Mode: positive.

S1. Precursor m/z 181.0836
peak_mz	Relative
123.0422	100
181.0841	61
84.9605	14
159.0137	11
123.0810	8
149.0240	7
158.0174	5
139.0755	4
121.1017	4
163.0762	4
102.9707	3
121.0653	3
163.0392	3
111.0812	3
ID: Best ion formula, uncertain: C8H14NaO3+.
Chance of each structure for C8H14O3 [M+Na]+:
  1-hydroxypropyl 2-methylbut-2-enoate, CC=C(C)C(=O)OC(O)CC (27%)
  4-hydroxy-4-methylheptane-2,6-dione, CC(=O)CC(C)(O)CC(C)=O (9%)
  1-hydroxypropyl 3-methylbut-2-enoate, CCC(O)OC(=O)C=C(C)C (7%)
  6-hydroxy-6-methylheptane-2,4-dione, CC(=O)CC(=O)CC(C)(C)O (6%)
  none of these (51%)
Peak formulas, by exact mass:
  181.0841: C8H14NaO3+ precursor
  139.0755: C8H11O2+ (loss of H3NaO)
  123.0810: C8H11O+ (loss of H3NaO2)
  123.0422: C5H8NaO2+ (loss of C3H6O)

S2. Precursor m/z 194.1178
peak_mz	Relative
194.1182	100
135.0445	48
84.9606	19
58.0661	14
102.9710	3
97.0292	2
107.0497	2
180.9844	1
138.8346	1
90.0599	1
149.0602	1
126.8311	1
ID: Tentatively (4-carboxyphenyl)methyl-trimethylazanium, C[N+](C)(C)Cc1ccc(C(=O)O)cc1 (C11H16NO2, [M]+).
Chance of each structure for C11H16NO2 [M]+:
  (4-carboxyphenyl)methyl-trimethylazanium, C[N+](C)(C)Cc1ccc(C(=O)O)cc1 (53%)
  (3-carboxyphenyl)methyl-trimethylazanium, C[N+](C)(C)Cc1cccc(C(=O)O)c1 (5%)
  none of these (42%)
Peak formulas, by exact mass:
  194.1182: C11H16NO2+ precursor
  135.0445: C8H7O2+ (loss of C3H9N)
  97.0292: C5H5O2+ (loss of C6H11N)
  58.0661: C3H8N+

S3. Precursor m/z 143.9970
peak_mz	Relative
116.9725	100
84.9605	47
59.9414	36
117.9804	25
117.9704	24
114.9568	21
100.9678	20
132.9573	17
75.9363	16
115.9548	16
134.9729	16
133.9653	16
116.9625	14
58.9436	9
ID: Likely inorganic or metal-containing ion.

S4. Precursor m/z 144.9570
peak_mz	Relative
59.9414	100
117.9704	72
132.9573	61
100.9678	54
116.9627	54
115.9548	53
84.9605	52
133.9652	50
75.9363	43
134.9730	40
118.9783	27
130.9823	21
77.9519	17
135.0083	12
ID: Likely inorganic or metal-containing ion.

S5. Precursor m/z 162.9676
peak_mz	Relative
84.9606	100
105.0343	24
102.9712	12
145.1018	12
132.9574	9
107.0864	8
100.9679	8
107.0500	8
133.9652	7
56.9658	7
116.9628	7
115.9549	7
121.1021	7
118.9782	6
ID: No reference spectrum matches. Formula: undetermined.

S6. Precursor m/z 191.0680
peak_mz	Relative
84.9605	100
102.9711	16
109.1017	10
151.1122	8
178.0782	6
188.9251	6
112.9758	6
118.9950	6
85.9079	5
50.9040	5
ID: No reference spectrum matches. Formula: undetermined.

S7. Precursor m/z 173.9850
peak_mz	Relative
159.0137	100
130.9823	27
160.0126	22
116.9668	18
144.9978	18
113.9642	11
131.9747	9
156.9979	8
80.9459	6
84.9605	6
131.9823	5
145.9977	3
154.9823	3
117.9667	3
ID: Likely inorganic or metal-containing ion.

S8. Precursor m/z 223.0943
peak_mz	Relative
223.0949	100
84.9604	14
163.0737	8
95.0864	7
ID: Composition C10H16NaO4+; not identified further.
Chance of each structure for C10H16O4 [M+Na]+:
  [(2S,3S,4S)-2-ethyl-3-methyl-6-oxooxan-4-yl] acetate, CCC1OC(=O)CC(OC(C)=O)C1C (24%)
  CC(=O)OC1CCCC(C)OC(=O)C1 (in silico) (3%)
  none of these (73%)
Peak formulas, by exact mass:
  223.0949: C10H16NaO4+ precursor
  163.0737: C8H12NaO2+ (loss of C2H4O2)
  95.0864: C7H11+

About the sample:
MS platform: Q Exactive
Material: chemical standards for GNPS library
Run type: standard
Dataset: MSMS-Chooser - GNPS00007
MassIVE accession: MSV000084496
